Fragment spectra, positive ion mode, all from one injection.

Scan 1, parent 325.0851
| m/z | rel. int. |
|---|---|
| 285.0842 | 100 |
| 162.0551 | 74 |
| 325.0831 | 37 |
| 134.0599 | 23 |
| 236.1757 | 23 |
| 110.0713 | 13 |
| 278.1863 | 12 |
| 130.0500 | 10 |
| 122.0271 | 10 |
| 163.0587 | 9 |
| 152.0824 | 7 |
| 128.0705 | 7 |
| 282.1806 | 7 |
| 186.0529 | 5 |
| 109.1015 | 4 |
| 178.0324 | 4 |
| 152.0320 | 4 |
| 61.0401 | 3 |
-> Composition C14H17N2O5S+; not identified further. This scan alone may not settle the call. RT 1.8 min.

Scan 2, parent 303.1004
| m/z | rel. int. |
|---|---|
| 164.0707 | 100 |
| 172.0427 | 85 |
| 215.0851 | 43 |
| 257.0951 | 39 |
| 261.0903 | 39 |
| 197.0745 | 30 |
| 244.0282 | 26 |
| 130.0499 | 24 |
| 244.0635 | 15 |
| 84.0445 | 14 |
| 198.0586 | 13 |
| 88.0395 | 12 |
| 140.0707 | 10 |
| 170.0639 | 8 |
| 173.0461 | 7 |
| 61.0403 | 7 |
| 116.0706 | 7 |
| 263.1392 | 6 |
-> Mass differences fit C2H2O to 261.0903, CH2O2 to 257.0951. Tentative formulas, best first: C12H19N2O5S+ 0.50. Top candidate: [M+H]+ of C12H18N2O5S. Under C12H19N2O5S+: peaks explained: 261.0903 C10H17N2O4S+, 257.0951 C11H17N2O3S+, 244.0635 C10H14NO4S+, 244.0282 C9H10NO5S+, 215.0851 C9H15N2O2S+, 198.0586 C9H12NO2S+, 197.0745 C9H13N2OS+, 172.0427 C7H10NO2S+, 170.0639 C8H12NOS+, 164.0707 C9H10NO2+, 140.0707 C7H10NO2+, 130.0499 C5H8NO3+, 116.0706 C5H10NO2+, 88.0395 C3H6NO2+, 84.0445 C4H6NO+. RT 1.8 min.

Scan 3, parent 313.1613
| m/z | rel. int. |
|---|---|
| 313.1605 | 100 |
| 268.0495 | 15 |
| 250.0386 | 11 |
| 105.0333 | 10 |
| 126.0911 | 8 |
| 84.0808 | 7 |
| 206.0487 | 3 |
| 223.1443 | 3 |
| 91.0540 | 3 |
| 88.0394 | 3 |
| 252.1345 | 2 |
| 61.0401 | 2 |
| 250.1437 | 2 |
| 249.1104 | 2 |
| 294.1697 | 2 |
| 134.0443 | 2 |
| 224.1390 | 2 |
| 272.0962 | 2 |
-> Low-mass fragments fit 91.0540 C7H7+, 88.0394 C3H6NO2+, 84.0808 C5H10N+. Commonly read as 91.0540 (benzyl or tropylium), 84.0808 (lysine or pipecolate immonium), though other structures fit. RT 1.8 min.

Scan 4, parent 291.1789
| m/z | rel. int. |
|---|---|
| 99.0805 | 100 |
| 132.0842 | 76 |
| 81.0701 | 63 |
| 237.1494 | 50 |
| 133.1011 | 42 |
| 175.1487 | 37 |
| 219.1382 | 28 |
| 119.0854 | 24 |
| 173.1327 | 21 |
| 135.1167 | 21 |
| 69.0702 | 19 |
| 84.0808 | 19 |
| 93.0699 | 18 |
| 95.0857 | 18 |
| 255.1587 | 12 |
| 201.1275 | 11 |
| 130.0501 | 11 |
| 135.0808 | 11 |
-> Mass differences fit 2 H2O to 255.1587. Low-mass fragments fit 173.1327 C13H17+, 135.1167 C10H15+, 135.0808 C9H11O+, 133.1011 C10H13+, 119.0854 C9H11+, 99.0805 C6H11O+, 95.0857 C7H11+, 93.0699 C7H9+, 84.0808 C5H10N+, 81.0701 C6H9+, 69.0702 C5H9+. Commonly read as 84.0808 (lysine or pipecolate immonium), though other structures fit. RT 1.8 min.

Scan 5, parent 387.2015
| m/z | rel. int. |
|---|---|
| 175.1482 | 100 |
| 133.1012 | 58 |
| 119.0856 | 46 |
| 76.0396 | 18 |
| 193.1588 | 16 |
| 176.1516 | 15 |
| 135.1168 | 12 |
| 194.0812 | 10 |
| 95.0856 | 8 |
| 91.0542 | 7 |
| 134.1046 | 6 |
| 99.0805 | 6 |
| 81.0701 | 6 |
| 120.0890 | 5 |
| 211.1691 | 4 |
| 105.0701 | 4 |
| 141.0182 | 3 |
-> C19H31O8+; most likely C19H30O8 as [M+H]+. No structure assigned. RT 1.8 min.
Peak assignments: 211.1691 C13H23O2+ loss of C6H8O6; 193.1588 C13H21O+ loss of C6H10O7; 175.1482 C13H19+; 135.1168 C10H15+; 133.1012 C10H13+; 119.0856 C9H11+; 105.0701 C8H9+; 99.0805 C6H11O+; 95.0856 C7H11+; 91.0542 C7H7+; 81.0701 C6H9+

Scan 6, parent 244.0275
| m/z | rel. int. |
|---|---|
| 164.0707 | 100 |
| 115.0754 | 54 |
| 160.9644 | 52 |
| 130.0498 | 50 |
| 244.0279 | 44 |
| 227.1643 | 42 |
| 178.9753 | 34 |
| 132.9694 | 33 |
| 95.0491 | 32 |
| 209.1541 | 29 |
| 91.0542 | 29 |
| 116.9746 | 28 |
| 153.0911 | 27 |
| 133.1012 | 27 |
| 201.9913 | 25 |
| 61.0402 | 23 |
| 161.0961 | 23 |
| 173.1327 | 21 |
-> Mass differences fit SO3 to 164.0707. Low-mass fragments fit 130.0498 C5H8NO3+, 91.0542 C7H7+. Commonly read as 91.0542 (benzyl or tropylium), though other structures fit. RT 1.8 min.

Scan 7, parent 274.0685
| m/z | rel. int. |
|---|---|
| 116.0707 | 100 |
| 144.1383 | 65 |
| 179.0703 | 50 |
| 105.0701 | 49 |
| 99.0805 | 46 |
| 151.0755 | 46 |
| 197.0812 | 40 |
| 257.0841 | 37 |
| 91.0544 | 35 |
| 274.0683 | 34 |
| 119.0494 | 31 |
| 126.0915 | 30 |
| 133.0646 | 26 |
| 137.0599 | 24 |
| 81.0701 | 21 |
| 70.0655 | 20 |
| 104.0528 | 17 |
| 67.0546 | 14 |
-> Likely 2-(phenylcarbonylamino)pentanedioic acid, O=C(O)CCC(NC(=O)c1ccccc1)C(=O)O (C12H13NO5, [M+Na]+). Another ion of the same compound would help confirm this. RT 1.8 min.
Peak assignments: 274.0683 C12H13NNaO5+ (precursor); 197.0812 C10H13O4+ loss of C2NNaO; 179.0703 C10H11O3+ loss of C2H2NNaO2; 151.0755 C9H11O2+ loss of C3H2NNaO3; 137.0599 C8H9O2+ loss of C4H4NNaO3; 133.0646 C9H9O+ loss of C3H4NNaO4; 119.0494 C8H7O+ loss of C4H6NNaO4; 116.0707 C5H10NO2+ loss of C7H3NaO3; 105.0701 C8H9+ loss of C4H4NNaO5; 99.0805 C6H11O+ loss of C6H2NNaO4; 91.0544 C7H7+ loss of C5H6NNaO5; 81.0701 C6H9+ loss of C6H4NNaO5; 70.0655 C4H8N+; 67.0546 C5H7+

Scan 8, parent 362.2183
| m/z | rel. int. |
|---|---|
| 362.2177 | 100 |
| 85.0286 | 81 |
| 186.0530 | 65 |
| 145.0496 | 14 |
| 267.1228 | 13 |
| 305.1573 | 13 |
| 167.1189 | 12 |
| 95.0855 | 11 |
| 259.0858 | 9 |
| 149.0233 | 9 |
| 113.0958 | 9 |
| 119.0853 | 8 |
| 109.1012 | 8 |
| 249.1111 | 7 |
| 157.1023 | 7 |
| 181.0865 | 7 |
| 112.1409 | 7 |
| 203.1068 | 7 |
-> Low-mass fragments fit 119.0853 C9H11+, 109.1012 C8H13+, 95.0855 C7H11+, 85.0286 C4H5O2+. RT 1.8 min.

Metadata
Organism or sample type: Rattus norvegicus
Mass spectrometer: Q Exactive
Preparation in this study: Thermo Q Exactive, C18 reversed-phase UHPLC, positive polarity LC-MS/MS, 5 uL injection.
Method: C18 RP-UHPLC, Q Exactive, positive mode
Material: urine
Tags: Urine, Plasma, metabolomics
